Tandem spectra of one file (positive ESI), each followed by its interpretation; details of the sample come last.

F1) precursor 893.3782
+ (<5%) at m/z 68.914,82.923,163.039 [C9H7O3+],193.139,303.806,308.879,493.133,705.653,731.329.
++ (5-20%) at m/z 511.146.
+++ (20-50%) at m/z 509.128,673.193.
++++ (>50%) at m/z 671.180 [C27H36NaO18+],893.377 [C42H62NaO19+ precursor].
-> Ion formula probably C42H62NaO19+. Estimated probability 0.53. Eluted at 291 s.

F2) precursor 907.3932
+ (<5%) at m/z 507.147 [C22H28NaO12+],532.220,885.688.
++ (5-20%) at m/z 525.158 [C22H30NaO13+],745.339 [C37H54NaO14+].
+++ (20-50%) at m/z 523.142 [C22H28NaO13+],687.209 [C28H40NaO18+].
++++ (>50%) at m/z 685.194 [C28H38NaO18+],907.393 [C43H64NaO19+ precursor].
-> Ion C43H64NaO19+, likely [M+Na]+ of C43H64O19; structure open. Class: Prenol lipids. Estimated probability 0.82. Eluted at 295 s.

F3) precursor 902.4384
+ (<5%) at m/z 95.086,105.070,107.086,109.102,119.086,129.055,133.101,137.059,147.044,243.102 [C15H15O3+],261.113.
++ (5-20%) at m/z 83.050 [C5H7O+],111.044 [C6H7O2+],203.179 [C15H23+],287.091 [C16H15O5+].
+++ (20-50%) at m/z 485.165 [C22H29O12+].
++++ (>50%) at m/z 177.055 [C10H9O3+],323.112 [C16H19O7+].
-> Ion C43H68NO19+, likely [M+NH4]+ of C43H64O19; structure open. Estimated probability 0.87. Eluted at 295 s.

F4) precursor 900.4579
+ (<5%) at m/z 81.071,93.070,95.050,105.070,119.086,121.101,127.039,129.054,133.101,161.132,163.148,617.209.
++ (5-20%) at m/z 83.050 [C5H7O+],95.086 [C7H11+],107.086 [C8H11+],109.101 [C8H13+],111.044 [C6H7O2+],147.116 [C11H15+],169.049 [C8H9O4+],203.179 [C15H23+],213.091 [C14H13O2+],231.101 [C14H15O3+],257.081 [C15H13O4+],275.091 [C15H15O5+],309.096 [C15H17O7+].
++++ (>50%) at m/z 147.044 [C9H7O2+],293.102 [C15H17O6+],455.154 [C21H27O11+].
-> Ion formula probably C44H70NO18+. Estimated probability 0.57. Eluted at 298 s.

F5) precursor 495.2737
+ (<5%) at m/z 133.101,173.096 [C12H13O+],187.112 [C13H15O+],197.096 [C14H13O+],203.179 [C15H23+],215.180 [C16H23+].
++ (5-20%) at m/z 69.034 [C4H5O+],81.070 [C6H9+],93.070 [C7H9+],95.086 [C7H11+],107.049 [C7H7O+],107.086 [C8H11+],109.101 [C8H13+],111.044 [C6H7O2+],119.086 [C9H11+],121.101 [C9H13+],135.117 [C10H15+],145.101 [C11H13+],147.117 [C11H15+],149.132 [C11H17+],185.096 [C13H13O+],199.112 [C14H15O+],201.163 [C15H21+],313.215,321.221 [C23H29O+],349.216 [C24H29O2+],495.273 [C30H39O6+ precursor].
++++ (>50%) at m/z 147.044 [C9H7O2+].
-> Ion formula probably C30H39O6+. Estimated probability 0.83. Eluted at 298 s.

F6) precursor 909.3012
+ (<5%) at m/z 85.029,127.039,169.049,257.081,275.092,373.113 [C16H21O10+],655.183.
++ (5-20%) at m/z 69.034 [C4H5O+],83.050 [C5H7O+],111.044 [C6H7O2+],129.055 [C6H9O3+],213.091 [C14H13O2+],455.156 [C21H27O11+].
++++ (>50%) at m/z 147.044 [C9H7O2+],293.102 [C15H17O6+].
-> Ion formula probably C42H53O22+. Estimated probability 0.51. Eluted at 300 s.

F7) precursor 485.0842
+ (<5%) at m/z 111.044,135.044,164.042,247.012,279.017,289.023,307.008,335.027,339.038,385.045,437.039,451.051.
++ (5-20%) at m/z 145.029 [C9H5O2+],317.018,349.023,367.033.
+++ (20-50%) at m/z 323.112 [C16H19O7+].
++++ (>50%) at m/z 163.039 [C9H7O3+],177.055 [C10H9O3+].
-> Ion formula probably C22H22KO10+. Estimated probability 0.60. Eluted at 301 s.

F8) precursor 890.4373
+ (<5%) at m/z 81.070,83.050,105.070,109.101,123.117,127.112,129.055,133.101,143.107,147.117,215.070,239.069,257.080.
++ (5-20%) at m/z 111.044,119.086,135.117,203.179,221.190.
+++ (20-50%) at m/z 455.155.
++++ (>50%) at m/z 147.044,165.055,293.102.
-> Low-mass fragments fit 135.117 C10H15+, 119.086 C9H11+. Eluted at 304 s.

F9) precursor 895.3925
+ (<5%) at m/z 76.959,93.889,349.092,477.139.
++ (5-20%) at m/z 493.133,657.200 [C27H38NaO17+].
++++ (>50%) at m/z 655.184 [C27H36NaO17+],895.393 [C42H64NaO19+ precursor].
-> Ion formula probably C42H64NaO19+. Another ion of the same compound would help confirm this. Estimated probability 0.69. Eluted at 304 s.

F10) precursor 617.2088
+ (<5%) at m/z 83.050,111.044,127.039,145.050,309.097.
++ (5-20%) at m/z 85.029 [C4H5O2+],177.054 [C10H9O3+],293.102 [C15H17O6+],455.156 [C21H27O11+].
++++ (>50%) at m/z 147.044 [C9H7O2+].
-> Ion formula probably C27H37O16+. Estimated probability 0.79. Eluted at 307 s.

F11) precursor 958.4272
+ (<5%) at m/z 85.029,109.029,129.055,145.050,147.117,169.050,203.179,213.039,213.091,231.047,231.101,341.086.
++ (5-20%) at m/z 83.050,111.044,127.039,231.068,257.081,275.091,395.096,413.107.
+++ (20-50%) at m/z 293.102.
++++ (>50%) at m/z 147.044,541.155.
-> Low-mass fragments fit 111.044 C6H7O2+, 83.050 C5H7O+. Eluted at 307 s.

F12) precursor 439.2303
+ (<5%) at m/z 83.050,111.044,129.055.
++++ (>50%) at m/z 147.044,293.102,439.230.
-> Tentative formulas, best first: C21H36NaO8+ (96% of fragment height); C23H35O8+ (96% of fragment height). Eluted at 315 s.

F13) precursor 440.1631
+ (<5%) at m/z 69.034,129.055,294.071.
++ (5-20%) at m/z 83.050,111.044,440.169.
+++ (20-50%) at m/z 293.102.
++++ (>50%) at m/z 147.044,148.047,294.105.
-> Ion formula probably C21H27O10+. What was isolated is the M+1 isotope of that ion. Eluted at 315 s.

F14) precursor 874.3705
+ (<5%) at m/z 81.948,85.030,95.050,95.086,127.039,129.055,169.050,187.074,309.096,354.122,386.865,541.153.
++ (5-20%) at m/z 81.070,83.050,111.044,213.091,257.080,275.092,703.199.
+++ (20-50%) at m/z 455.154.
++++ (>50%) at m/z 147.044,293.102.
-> Low-mass fragments fit 111.044 C6H7O2+, 83.050 C5H7O+, 81.070 C6H9+. Eluted at 316 s.

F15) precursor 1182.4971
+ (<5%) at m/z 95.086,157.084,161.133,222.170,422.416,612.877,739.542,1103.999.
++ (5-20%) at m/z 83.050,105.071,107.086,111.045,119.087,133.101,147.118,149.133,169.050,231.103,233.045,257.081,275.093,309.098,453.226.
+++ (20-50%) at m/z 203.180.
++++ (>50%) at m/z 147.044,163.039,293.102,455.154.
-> Low-mass fragments fit 149.133 C11H17+, 147.118 C11H15+, 133.101 C10H13+, 119.087 C9H11+, 111.045 C6H7O2+, 107.086 C8H11+, 105.071 C8H9+, 83.050 C5H7O+. Eluted at 317 s.

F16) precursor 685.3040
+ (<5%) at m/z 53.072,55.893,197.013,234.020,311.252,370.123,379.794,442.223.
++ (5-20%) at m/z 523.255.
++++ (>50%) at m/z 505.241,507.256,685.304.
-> Neutral losses: C6H10O5 to 523.255, C6H12O6 to 505.241. Eluted at 319 s.

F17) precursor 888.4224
+ (<5%) at m/z 67.055 [C5H7+],105.071 [C8H9+],119.085 [C9H11+],133.101 [C10H13+],165.055,213.091 [C14H13O2+],219.174 [C15H23O+],294.106,309.094,747.325.
++ (5-20%) at m/z 69.071 [C5H9+],81.071 [C6H9+],83.050 [C5H7O+],93.070 [C7H9+],95.086 [C7H11+],107.086 [C8H11+],109.101 [C8H13+],111.044 [C6H7O2+],121.101 [C9H13+],135.117 [C10H15+],147.117 [C11H15+],203.179 [C15H23+],231.101 [C14H15O3+],257.081 [C15H13O4+],275.092 [C15H15O5+].
+++ (20-50%) at m/z 455.154 [C21H27O11+].
++++ (>50%) at m/z 147.044 [C9H7O2+],293.102 [C15H17O6+].
-> Ion C42H66NO19+, likely [M+NH4]+ of C42H62O19; structure open. Estimated probability 0.84. Eluted at 320 s.

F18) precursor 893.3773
++ (5-20%) at m/z 131.001,337.876,337.909,469.875,493.133,496.148,657.197,731.316 [C34H51O17+],767.266.
+++ (20-50%) at m/z 875.354.
++++ (>50%) at m/z 655.184 [C27H36NaO17+],793.288 [C36H50NaO18+],893.378 [C42H62NaO19+ precursor].
-> Ion C42H62NaO19+, likely [M+Na]+ of C42H62O19; structure open. Another ion of the same compound would help confirm this. Estimated probability 0.81. Eluted at 320 s.

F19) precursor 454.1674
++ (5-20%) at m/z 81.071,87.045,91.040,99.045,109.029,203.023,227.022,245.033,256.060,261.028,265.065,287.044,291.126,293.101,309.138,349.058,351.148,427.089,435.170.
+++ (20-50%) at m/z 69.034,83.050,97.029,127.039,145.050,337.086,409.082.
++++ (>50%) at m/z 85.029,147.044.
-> Tentative formulas, best first: C25H25FNO6+ (90% of fragment height). Low-mass fragments fit 109.029 C6H5O2+, 99.045 C5H7O2+, 97.029 C5H5O2+, 91.040 C3H7O3+, 87.045 C4H7O2+, 85.029 C4H5O2+, 83.050 C5H7O+, 81.071 C6H9+, 69.034 C4H5O+. Eluted at 321 s.

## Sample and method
Source: Rhaphiolepis umbellata
Instrument: Orbitrap Fusion
Material: leaf
Setting: botanical garden, adult live plants
Title: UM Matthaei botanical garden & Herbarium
Keywords: Plant peptides
MassIVE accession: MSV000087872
